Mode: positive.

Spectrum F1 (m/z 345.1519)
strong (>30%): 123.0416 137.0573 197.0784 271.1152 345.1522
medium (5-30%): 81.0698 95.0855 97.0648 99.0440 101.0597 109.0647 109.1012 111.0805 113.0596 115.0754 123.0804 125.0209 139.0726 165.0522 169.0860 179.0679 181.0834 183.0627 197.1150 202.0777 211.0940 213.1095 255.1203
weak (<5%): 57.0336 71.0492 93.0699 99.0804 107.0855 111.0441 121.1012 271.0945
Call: C14H26NaO8+; most likely C14H26O8 as [M+Na]+. No structure assigned. Eluted at 452 s.
Peak formulas, by exact mass: m/z 345.1522 C14H26NaO8+ (precursor); m/z 271.1152 C11H20NaO6+ loss of C3H6O2; m/z 255.1203 C11H20NaO5+ loss of C3H6O3; m/z 213.1095 C9H18NaO4+ loss of C5H8O4; m/z 211.0940 C9H16NaO4+ loss of C5H10O4; m/z 197.1150 C9H18NaO3+ loss of C5H8O5; m/z 197.0784 C8H14NaO4+ loss of C6H12O4; m/z 183.0627 C7H12NaO4+ loss of C7H14O4; m/z 181.0834 C8H14NaO3+ loss of C6H12O5; m/z 179.0679 C8H12NaO3+ loss of C6H14O5; m/z 169.0860 C9H13O3+ loss of C5H13NaO5; m/z 165.0522 C7H10NaO3+ loss of C7H16O5; m/z 139.0726 C6H12NaO2+; m/z 137.0573 C6H10NaO2+; m/z 125.0209 C4H6NaO3+; m/z 115.0754 C6H11O2+; m/z 113.0596 C6H9O2+; m/z 111.0805 C7H11O+; m/z 111.0441 C6H7O2+; m/z 109.1012 C8H13+; m/z 109.0647 C7H9O+; m/z 107.0855 C8H11+; m/z 101.0597 C5H9O2+; m/z 99.0804 C6H11O+; m/z 99.0440 C5H7O2+; m/z 97.0648 C6H9O+; m/z 95.0855 C7H11+; m/z 93.0699 C7H9+; m/z 81.0698 C6H9+; m/z 71.0492 C4H7O+

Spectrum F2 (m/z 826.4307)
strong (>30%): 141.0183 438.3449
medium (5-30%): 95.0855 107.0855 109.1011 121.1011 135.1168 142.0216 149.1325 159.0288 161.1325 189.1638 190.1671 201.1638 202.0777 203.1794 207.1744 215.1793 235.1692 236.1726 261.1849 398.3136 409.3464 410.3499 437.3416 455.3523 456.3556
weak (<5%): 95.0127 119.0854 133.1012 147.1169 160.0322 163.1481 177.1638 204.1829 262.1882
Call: Tentative composition C42H65O16+. The selected precursor is its M+1 isotope peak. Eluted at 479 s.

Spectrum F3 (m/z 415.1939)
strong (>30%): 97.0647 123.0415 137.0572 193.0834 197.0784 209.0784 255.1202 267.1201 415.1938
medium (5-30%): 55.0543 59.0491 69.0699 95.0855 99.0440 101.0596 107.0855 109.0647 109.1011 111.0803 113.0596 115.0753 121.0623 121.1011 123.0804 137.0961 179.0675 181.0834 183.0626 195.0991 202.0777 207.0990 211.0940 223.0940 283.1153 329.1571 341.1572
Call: C18H32NaO9+; most likely C18H32O9 as [M+Na]+. No structure assigned. Eluted at 483 s.
Peak formulas, by exact mass: m/z 415.1938 C18H32NaO9+ (precursor); m/z 341.1572 C15H26NaO7+ loss of C3H6O2; m/z 329.1571 C14H26NaO7+ loss of C4H6O2; m/z 283.1153 C12H20NaO6+ loss of C6H12O3; m/z 267.1201 C12H20NaO5+ loss of C6H12O4; m/z 255.1202 C11H20NaO5+ loss of C7H12O4; m/z 223.0940 C10H16NaO4+ loss of C8H16O5; m/z 211.0940 C9H16NaO4+; m/z 209.0784 C9H14NaO4+; m/z 207.0990 C10H16NaO3+; m/z 197.0784 C8H14NaO4+; m/z 195.0991 C9H16NaO3+; m/z 193.0834 C9H14NaO3+; m/z 183.0626 C7H12NaO4+; m/z 181.0834 C8H14NaO3+; m/z 179.0675 C8H12NaO3+; m/z 137.0572 C6H10NaO2+; m/z 121.0623 C6H10NaO+; m/z 115.0753 C6H11O2+; m/z 113.0596 C6H9O2+; m/z 111.0803 C7H11O+; m/z 109.1011 C8H13+; m/z 109.0647 C7H9O+; m/z 107.0855 C8H11+; m/z 101.0596 C5H9O2+; m/z 99.0440 C5H7O2+; m/z 97.0647 C6H9O+; m/z 95.0855 C7H11+; m/z 69.0699 C5H9+; m/z 59.0491 C3H7O+; m/z 55.0543 C4H7+

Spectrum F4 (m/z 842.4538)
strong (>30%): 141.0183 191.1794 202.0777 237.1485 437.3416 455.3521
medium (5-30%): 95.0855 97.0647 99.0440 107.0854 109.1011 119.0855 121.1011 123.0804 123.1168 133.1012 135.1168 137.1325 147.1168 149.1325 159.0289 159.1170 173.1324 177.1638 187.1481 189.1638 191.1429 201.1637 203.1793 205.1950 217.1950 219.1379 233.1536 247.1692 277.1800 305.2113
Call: Likely Oleanane -2H, +2O, 1COOH, O-HexA-HexA, CC1(C(=O)O)CCC2(C)CCC3(C)C(=CCC4C5(C)CCC(OC6OC(C(=O)O)C(O)C(O)C6OC6OC(C(=O)O)C(O)C(O)C6O)C(C)(CO)C5CCC43C)C2C1 or a close isomer (C42H64O16, [M+NH4]+). Eluted at 462 s.
Peak formulas, by exact mass: m/z 455.3521 C30H47O3+; m/z 437.3416 C30H45O2+; m/z 305.2113 C19H29O3+; m/z 277.1800 C17H25O3+; m/z 247.1692 C16H23O2+; m/z 237.1485 C14H21O3+; m/z 233.1536 C15H21O2+; m/z 219.1379 C14H19O2+; m/z 217.1950 C16H25+; m/z 205.1950 C15H25+; m/z 203.1793 C15H23+; m/z 201.1637 C15H21+; m/z 191.1794 C14H23+; m/z 191.1429 C13H19O+; m/z 189.1638 C14H21+; m/z 187.1481 C14H19+; m/z 177.1638 C13H21+; m/z 173.1324 C13H17+; m/z 159.1170 C12H15+; m/z 159.0289 C6H7O5+; m/z 149.1325 C11H17+; m/z 147.1168 C11H15+; m/z 141.0183 C6H5O4+; m/z 137.1325 C10H17+; m/z 135.1168 C10H15+; m/z 133.1012 C10H13+; m/z 119.0855 C9H11+; m/z 109.1011 C8H13+; m/z 107.0854 C8H11+; m/z 99.0440 C5H7O2+; m/z 97.0647 C6H9O+; m/z 95.0855 C7H11+

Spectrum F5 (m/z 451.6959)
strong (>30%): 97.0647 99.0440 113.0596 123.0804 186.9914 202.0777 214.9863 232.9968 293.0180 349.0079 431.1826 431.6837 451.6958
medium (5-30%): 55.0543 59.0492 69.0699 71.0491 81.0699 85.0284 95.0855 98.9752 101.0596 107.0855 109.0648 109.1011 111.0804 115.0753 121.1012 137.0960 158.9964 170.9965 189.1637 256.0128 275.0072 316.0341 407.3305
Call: By mass alone: 115.0753 C6H11O2+, 113.0596 C6H9O2+, 111.0804 C7H11O+, 109.1011 C8H13+, 109.0648 C7H9O+, 107.0855 C8H11+, 101.0596 C5H9O2+, 99.0440 C5H7O2+, 97.0647 C6H9O+, 95.0855 C7H11+, 85.0284 C4H5O2+, 81.0699 C6H9+, 71.0491 C4H7O+, 69.0699 C5H9+, 59.0492 C3H7O+, 55.0543 C4H7+. Eluted at 440 s.

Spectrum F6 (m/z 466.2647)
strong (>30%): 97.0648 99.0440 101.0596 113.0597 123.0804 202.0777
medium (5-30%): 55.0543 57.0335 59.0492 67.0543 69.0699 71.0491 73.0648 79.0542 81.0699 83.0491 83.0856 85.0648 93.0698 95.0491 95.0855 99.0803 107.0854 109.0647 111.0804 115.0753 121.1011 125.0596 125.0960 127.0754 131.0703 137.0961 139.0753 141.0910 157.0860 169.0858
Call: C21H40NO10+; most likely C21H36O10 as [M+NH4]+. No structure assigned. Eluted at 488 s.
Peak formulas, by exact mass: m/z 169.0858 C9H13O3+; m/z 157.0860 C8H13O3+; m/z 141.0910 C8H13O2+; m/z 139.0753 C8H11O2+; m/z 131.0703 C6H11O3+; m/z 127.0754 C7H11O2+; m/z 125.0596 C7H9O2+; m/z 115.0753 C6H11O2+; m/z 113.0597 C6H9O2+; m/z 111.0804 C7H11O+; m/z 109.0647 C7H9O+; m/z 107.0854 C8H11+; m/z 101.0596 C5H9O2+; m/z 99.0803 C6H11O+; m/z 99.0440 C5H7O2+; m/z 97.0648 C6H9O+; m/z 95.0855 C7H11+; m/z 95.0491 C6H7O+; m/z 93.0698 C7H9+; m/z 85.0648 C5H9O+; m/z 83.0856 C6H11+; m/z 83.0491 C5H7O+; m/z 81.0699 C6H9+; m/z 79.0542 C6H7+; m/z 73.0648 C4H9O+; m/z 71.0491 C4H7O+; m/z 69.0699 C5H9+; m/z 67.0543 C5H7+; m/z 59.0492 C3H7O+; m/z 57.0335 C3H5O+; m/z 55.0543 C4H7+

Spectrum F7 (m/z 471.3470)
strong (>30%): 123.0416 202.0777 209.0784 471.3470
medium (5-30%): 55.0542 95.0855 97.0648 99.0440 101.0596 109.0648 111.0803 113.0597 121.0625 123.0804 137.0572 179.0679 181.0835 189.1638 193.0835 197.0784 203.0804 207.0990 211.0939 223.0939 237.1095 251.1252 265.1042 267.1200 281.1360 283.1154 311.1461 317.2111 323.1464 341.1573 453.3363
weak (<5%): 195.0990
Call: Ion formula C30H47O4+; adduct and structure open. Eluted at 440 s.

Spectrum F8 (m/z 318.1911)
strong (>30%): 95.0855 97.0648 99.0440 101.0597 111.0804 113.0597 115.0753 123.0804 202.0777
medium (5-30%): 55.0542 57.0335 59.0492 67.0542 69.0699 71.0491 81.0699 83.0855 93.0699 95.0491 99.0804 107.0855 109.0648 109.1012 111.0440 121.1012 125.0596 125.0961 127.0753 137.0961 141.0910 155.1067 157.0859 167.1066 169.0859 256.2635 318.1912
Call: C15H28NO6+; most likely C15H24O6 as [M+NH4]+. No structure assigned. Eluted at 480 s.
Peak formulas, by exact mass: m/z 318.1912 C15H28NO6+ (precursor); m/z 169.0859 C9H13O3+ loss of C6H15NO3; m/z 167.1066 C10H15O2+ loss of C5H13NO4; m/z 157.0859 C8H13O3+ loss of C7H15NO3; m/z 155.1067 C9H15O2+ loss of C6H13NO4; m/z 141.0910 C8H13O2+ loss of C7H15NO4; m/z 127.0753 C7H11O2+ loss of C8H17NO4; m/z 125.0596 C7H9O2+ loss of C8H19NO4; m/z 115.0753 C6H11O2+; m/z 113.0597 C6H9O2+; m/z 111.0804 C7H11O+; m/z 111.0440 C6H7O2+; m/z 109.1012 C8H13+; m/z 109.0648 C7H9O+; m/z 107.0855 C8H11+; m/z 101.0597 C5H9O2+; m/z 99.0804 C6H11O+; m/z 99.0440 C5H7O2+; m/z 97.0648 C6H9O+; m/z 95.0855 C7H11+; m/z 95.0491 C6H7O+; m/z 93.0699 C7H9+; m/z 83.0855 C6H11+; m/z 81.0699 C6H9+; m/z 71.0491 C4H7O+; m/z 69.0699 C5H9+; m/z 67.0542 C5H7+; m/z 59.0492 C3H7O+; m/z 57.0335 C3H5O+; m/z 55.0542 C4H7+

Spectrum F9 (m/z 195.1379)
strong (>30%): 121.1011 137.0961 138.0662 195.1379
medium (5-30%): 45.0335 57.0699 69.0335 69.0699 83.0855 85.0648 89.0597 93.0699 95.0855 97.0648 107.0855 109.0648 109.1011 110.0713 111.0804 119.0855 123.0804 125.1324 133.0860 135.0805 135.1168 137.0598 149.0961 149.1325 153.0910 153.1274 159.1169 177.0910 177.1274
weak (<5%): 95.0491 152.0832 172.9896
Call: C12H19O2+; most likely C12H18O2 as [M+H]+. No structure assigned. Eluted at 471 s.
Peak formulas, by exact mass: m/z 195.1379 C12H19O2+ (precursor); m/z 177.1274 C12H17O+ loss of H2O; m/z 159.1169 C12H15+ loss of 2 H2O; m/z 153.1274 C10H17O+ loss of C2H2O; m/z 153.0910 C9H13O2+ loss of C3H6; m/z 149.1325 C11H17+ loss of CH2O2; m/z 149.0961 C10H13O+ loss of C2H6O; m/z 137.0598 C8H9O2+ loss of C4H10; m/z 135.1168 C10H15+ loss of C2H4O2; m/z 135.0805 C9H11O+ loss of C3H8O; m/z 125.1324 C9H17+ loss of C3H2O2; m/z 119.0855 C9H11+ loss of C3H8O2; m/z 111.0804 C7H11O+ loss of C5H8O; m/z 109.1011 C8H13+ loss of C4H6O2; m/z 109.0648 C7H9O+ loss of C5H10O; m/z 107.0855 C8H11+ loss of C4H8O2; m/z 97.0648 C6H9O+ loss of C6H10O; m/z 95.0855 C7H11+ loss of C5H8O2; m/z 95.0491 C6H7O+ loss of C6H12O; m/z 93.0699 C7H9+ loss of C5H10O2; m/z 85.0648 C5H9O+ loss of C7H10O; m/z 83.0855 C6H11+ loss of C6H8O2; m/z 69.0699 C5H9+ loss of C7H10O2; m/z 69.0335 C4H5O+ loss of C8H14O; m/z 57.0699 C4H9+ loss of C8H10O2; m/z 45.0335 C2H5O+ loss of C10H14O

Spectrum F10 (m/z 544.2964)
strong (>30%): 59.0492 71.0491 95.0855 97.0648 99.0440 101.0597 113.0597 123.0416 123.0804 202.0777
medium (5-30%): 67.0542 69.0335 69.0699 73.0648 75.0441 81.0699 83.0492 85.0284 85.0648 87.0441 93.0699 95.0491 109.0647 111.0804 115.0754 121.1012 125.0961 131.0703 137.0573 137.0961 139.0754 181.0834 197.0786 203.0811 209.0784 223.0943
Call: By mass alone: 139.0754 C8H11O2+, 131.0703 C6H11O3+, 115.0754 C6H11O2+, 113.0597 C6H9O2+, 111.0804 C7H11O+, 109.0647 C7H9O+, 101.0597 C5H9O2+, 99.0440 C5H7O2+, 97.0648 C6H9O+, 95.0855 C7H11+, 95.0491 C6H7O+, 93.0699 C7H9+, 87.0441 C4H7O2+, 85.0648 C5H9O+, 85.0284 C4H5O2+, 83.0492 C5H7O+, 81.0699 C6H9+, 75.0441 C3H7O2+, 73.0648 C4H9O+, 71.0491 C4H7O+, 69.0699 C5H9+, 69.0335 C4H5O+, 67.0542 C5H7+, 59.0492 C3H7O+. Eluted at 445 s.

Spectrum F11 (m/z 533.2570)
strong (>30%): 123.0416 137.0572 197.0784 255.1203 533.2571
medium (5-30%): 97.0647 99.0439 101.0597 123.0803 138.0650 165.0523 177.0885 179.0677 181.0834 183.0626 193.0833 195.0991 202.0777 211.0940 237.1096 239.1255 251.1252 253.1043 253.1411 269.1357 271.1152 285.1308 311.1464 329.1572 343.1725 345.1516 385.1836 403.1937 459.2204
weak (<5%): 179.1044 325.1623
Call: Tentative formulas, best first: C23H42NaO12+ (score 0.47, explains 100%). By mass alone: 101.0597 C5H9O2+, 99.0439 C5H7O2+, 97.0647 C6H9O+. Eluted at 453 s.

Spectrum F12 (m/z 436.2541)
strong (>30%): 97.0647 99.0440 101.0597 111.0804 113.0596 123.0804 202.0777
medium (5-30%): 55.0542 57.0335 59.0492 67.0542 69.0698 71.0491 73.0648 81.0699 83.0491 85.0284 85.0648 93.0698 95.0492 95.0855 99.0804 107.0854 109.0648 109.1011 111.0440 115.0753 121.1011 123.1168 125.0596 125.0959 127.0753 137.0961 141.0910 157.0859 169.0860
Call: C20H38NO9+; most likely C20H34O9 as [M+NH4]+. No structure assigned. Eluted at 473 s.
Peak formulas, by exact mass: m/z 169.0860 C9H13O3+; m/z 157.0859 C8H13O3+; m/z 141.0910 C8H13O2+; m/z 127.0753 C7H11O2+; m/z 125.0596 C7H9O2+; m/z 115.0753 C6H11O2+; m/z 113.0596 C6H9O2+; m/z 111.0804 C7H11O+; m/z 111.0440 C6H7O2+; m/z 109.1011 C8H13+; m/z 109.0648 C7H9O+; m/z 107.0854 C8H11+; m/z 101.0597 C5H9O2+; m/z 99.0804 C6H11O+; m/z 99.0440 C5H7O2+; m/z 97.0647 C6H9O+; m/z 95.0855 C7H11+; m/z 95.0492 C6H7O+; m/z 93.0698 C7H9+; m/z 85.0648 C5H9O+; m/z 85.0284 C4H5O2+; m/z 83.0491 C5H7O+; m/z 81.0699 C6H9+; m/z 73.0648 C4H9O+; m/z 71.0491 C4H7O+; m/z 69.0698 C5H9+; m/z 67.0542 C5H7+; m/z 59.0492 C3H7O+; m/z 57.0335 C3H5O+; m/z 55.0542 C4H7+

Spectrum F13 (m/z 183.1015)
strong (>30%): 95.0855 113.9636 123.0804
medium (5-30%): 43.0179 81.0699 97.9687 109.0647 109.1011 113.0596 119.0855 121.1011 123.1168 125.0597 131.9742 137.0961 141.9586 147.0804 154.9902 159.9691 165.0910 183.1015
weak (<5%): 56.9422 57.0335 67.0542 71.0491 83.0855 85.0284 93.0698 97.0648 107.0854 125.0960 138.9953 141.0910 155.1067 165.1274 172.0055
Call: C10H15O3+; most likely C10H14O3 as [M+H]+. No structure assigned. Eluted at 456 s.
Peak formulas, by exact mass: m/z 183.1015 C10H15O3+ (precursor); m/z 165.0910 C10H13O2+ loss of H2O; m/z 147.0804 C10H11O+ loss of 2 H2O; m/z 125.0597 C7H9O2+ loss of C3H6O; m/z 119.0855 C9H11+ loss of CH2O2 + H2O; m/z 113.0596 C6H9O2+ loss of C4H6O; m/z 109.1011 C8H13+ loss of C2H2O3; m/z 109.0647 C7H9O+ loss of C3H6O2; m/z 107.0854 C8H11+ loss of C2H4O3; m/z 95.0855 C7H11+ loss of C3H4O3; m/z 81.0699 C6H9+ loss of C4H6O3; m/z 67.0542 C5H7+ loss of C5H8O3; m/z 57.0335 C3H5O+ loss of C7H10O2; m/z 43.0179 C2H3O+ loss of C8H12O2

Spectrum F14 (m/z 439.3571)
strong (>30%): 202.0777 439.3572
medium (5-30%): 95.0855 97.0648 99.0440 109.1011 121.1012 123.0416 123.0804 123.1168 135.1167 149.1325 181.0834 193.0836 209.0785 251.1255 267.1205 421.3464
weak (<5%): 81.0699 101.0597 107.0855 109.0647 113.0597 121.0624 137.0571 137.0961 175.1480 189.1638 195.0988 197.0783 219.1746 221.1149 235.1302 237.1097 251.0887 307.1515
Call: Tentative composition C30H47O2+. Eluted at 456 s.
Peak formulas, by exact mass: m/z 439.3572 C30H47O2+ (precursor); m/z 421.3464 C30H45O+ loss of H2O; m/z 219.1746 C15H23O+; m/z 189.1638 C14H21+; m/z 175.1480 C13H19+; m/z 149.1325 C11H17+; m/z 135.1167 C10H15+; m/z 113.0597 C6H9O2+; m/z 109.1011 C8H13+; m/z 109.0647 C7H9O+; m/z 107.0855 C8H11+; m/z 101.0597 C5H9O2+; m/z 99.0440 C5H7O2+; m/z 97.0648 C6H9O+; m/z 95.0855 C7H11+; m/z 81.0699 C6H9+

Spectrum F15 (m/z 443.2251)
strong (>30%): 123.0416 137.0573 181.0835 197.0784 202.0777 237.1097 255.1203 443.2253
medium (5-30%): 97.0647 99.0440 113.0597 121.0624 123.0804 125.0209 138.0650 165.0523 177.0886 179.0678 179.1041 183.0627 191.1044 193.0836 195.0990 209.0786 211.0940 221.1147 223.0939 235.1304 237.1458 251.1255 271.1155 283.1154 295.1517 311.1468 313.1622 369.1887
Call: C20H36NaO9+; most likely C20H36O9 as [M+Na]+. No structure assigned. Eluted at 441 s.
Peak formulas, by exact mass: m/z 443.2253 C20H36NaO9+ (precursor); m/z 369.1887 C17H30NaO7+ loss of C3H6O2; m/z 313.1622 C14H26NaO6+ loss of C6H10O3; m/z 311.1468 C14H24NaO6+ loss of C6H12O3; m/z 295.1517 C14H24NaO5+ loss of C6H12O4; m/z 283.1154 C12H20NaO6+ loss of C8H16O3; m/z 271.1155 C11H20NaO6+ loss of C9H16O3; m/z 255.1203 C11H20NaO5+ loss of C9H16O4; m/z 251.1255 C12H20NaO4+ loss of C8H16O5; m/z 237.1458 C12H22NaO3+; m/z 237.1097 C11H18NaO4+; m/z 235.1304 C12H20NaO3+; m/z 223.0939 C10H16NaO4+; m/z 221.1147 C11H18NaO3+; m/z 211.0940 C9H16NaO4+; m/z 209.0786 C9H14NaO4+; m/z 197.0784 C8H14NaO4+; m/z 195.0990 C9H16NaO3+; m/z 193.0836 C9H14NaO3+; m/z 191.1044 C10H16NaO2+; m/z 183.0627 C7H12NaO4+; m/z 181.0835 C8H14NaO3+; m/z 179.1041 C9H16NaO2+; m/z 179.0678 C8H12NaO3+; m/z 177.0886 C9H14NaO2+; m/z 165.0523 C7H10NaO3+; m/z 137.0573 C6H10NaO2+; m/z 125.0209 C4H6NaO3+; m/z 121.0624 C6H10NaO+; m/z 113.0597 C6H9O2+; m/z 99.0440 C5H7O2+; m/z 97.0647 C6H9O+

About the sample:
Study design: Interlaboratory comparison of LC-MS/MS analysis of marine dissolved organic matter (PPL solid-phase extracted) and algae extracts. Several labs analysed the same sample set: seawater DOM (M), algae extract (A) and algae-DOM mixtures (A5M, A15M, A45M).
Preparation in this study: PPL solid-phase extraction of DOM; reversed-phase LC-MS/MS, mostly positive mode, on Orbitrap instruments (Q Exactive, Q Exactive HF, LTQ Orbitrap Elite, ID-X).
Method: laboratory 19
Run type: pooled QC
Project: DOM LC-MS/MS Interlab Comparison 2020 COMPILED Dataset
